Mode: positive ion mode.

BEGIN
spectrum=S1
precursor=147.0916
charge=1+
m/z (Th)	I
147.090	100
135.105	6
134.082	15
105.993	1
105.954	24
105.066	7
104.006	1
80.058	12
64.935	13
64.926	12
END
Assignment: Tentative composition C9H11N2+. This scan alone may not settle the call. RT 882 s.

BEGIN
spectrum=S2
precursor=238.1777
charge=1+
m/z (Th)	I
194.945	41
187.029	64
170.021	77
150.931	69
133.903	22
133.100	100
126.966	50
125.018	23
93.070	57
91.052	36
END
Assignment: Tentative composition C12H25NNaO2+. Another ion of the same compound would help confirm this. Much of the strong signal is not assigned to this ion. RT 885 s.

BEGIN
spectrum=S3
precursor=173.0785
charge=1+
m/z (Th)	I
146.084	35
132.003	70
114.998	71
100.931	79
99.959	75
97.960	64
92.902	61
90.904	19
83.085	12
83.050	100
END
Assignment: No annotation. RT 890 s.

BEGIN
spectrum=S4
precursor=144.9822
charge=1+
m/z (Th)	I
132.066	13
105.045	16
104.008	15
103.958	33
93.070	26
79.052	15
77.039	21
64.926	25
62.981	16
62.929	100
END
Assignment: Likely inorganic or metal-containing ion. Confidence 0.80. RT 888 s.

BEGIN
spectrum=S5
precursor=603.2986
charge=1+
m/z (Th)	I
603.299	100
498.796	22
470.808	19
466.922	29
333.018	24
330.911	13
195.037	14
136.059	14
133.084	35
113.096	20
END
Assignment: Not annotated. RT 891 s.

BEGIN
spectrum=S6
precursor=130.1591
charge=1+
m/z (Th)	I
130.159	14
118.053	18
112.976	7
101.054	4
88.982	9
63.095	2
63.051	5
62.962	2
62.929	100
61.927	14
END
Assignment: Tentative composition C8H20N+. Much of the strong signal is not assigned to this ion. RT 885 s.

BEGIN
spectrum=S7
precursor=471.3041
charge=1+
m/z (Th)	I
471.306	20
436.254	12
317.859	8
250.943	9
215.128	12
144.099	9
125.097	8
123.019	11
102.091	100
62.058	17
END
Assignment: By mass alone: 125.097 C8H13O+, 123.019 C5H3N2O2+. RT 880 s.

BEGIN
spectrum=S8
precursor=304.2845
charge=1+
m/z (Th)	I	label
304.284	100	C17H38NO3+ (precursor)
287.274	7
286.274	33	C17H36NO2+ (loss of H2O)
233.011	9
203.865	9
120.100	6
118.082	22
106.086	8	C4H12NO2+ (loss of C13H26O)
88.076	21	C4H10NO+
81.070	6	C6H9+
END
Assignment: C17H38NO3+; most likely C17H37NO3 as [M+H]+. No structure assigned. Confidence 0.72. RT 880 s.

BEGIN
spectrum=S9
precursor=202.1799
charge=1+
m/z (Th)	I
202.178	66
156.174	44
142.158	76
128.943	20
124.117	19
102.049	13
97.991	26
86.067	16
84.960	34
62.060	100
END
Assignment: Neutral losses: CH2O2 to 156.174, C2H4O2 to 142.158. By mass alone: 156.174 C10H22N+, 142.158 C9H20N+, 62.060 C2H8NO+. Formula candidates: C11H24NO2+ 0.47. RT 893 s.

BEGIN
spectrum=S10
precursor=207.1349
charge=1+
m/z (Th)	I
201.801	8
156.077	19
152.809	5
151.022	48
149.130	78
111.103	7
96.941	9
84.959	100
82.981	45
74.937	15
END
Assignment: Tentative composition C11H20NaO2+. Another ion of the same compound would help confirm this. Much of the strong signal is not assigned to this ion. RT 883 s.

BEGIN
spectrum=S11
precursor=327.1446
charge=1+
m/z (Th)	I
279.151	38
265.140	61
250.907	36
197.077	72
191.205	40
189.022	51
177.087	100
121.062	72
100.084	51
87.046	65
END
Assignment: Not annotated. RT 890 s.

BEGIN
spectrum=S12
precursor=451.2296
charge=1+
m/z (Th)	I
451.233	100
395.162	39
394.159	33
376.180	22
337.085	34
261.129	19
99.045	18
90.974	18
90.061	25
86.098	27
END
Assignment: By mass alone: 99.045 C5H7O2+. RT 882 s.

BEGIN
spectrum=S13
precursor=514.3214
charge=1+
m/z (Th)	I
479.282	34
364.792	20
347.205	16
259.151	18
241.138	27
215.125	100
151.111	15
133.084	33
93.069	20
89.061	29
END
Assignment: Tentative composition C23H48NO11+. This scan alone may not settle the call. Much of the strong signal is not assigned to this ion. RT 888 s.

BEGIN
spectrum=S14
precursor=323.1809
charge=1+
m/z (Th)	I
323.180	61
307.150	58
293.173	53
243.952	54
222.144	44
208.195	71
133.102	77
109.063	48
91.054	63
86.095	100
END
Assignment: By mass alone: 133.102 C10H13+, 91.054 C7H7+. Often a marker: 91.054 (benzyl or tropylium); isomers are possible. RT 883 s.

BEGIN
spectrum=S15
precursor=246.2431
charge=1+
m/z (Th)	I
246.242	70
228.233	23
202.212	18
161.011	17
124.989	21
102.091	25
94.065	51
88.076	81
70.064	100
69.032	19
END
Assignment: Composition C14H32NO2+; not identified further. RT 885 s.

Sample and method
Organism: Homo sapiens
Mass spectrometer: 6540 Q-TOF LC/MS
Run details: material: MAIT cells (CD161+ TCR Va7.2+), intracellular extract; time: 16 h; treatment: unstimulated control
Project: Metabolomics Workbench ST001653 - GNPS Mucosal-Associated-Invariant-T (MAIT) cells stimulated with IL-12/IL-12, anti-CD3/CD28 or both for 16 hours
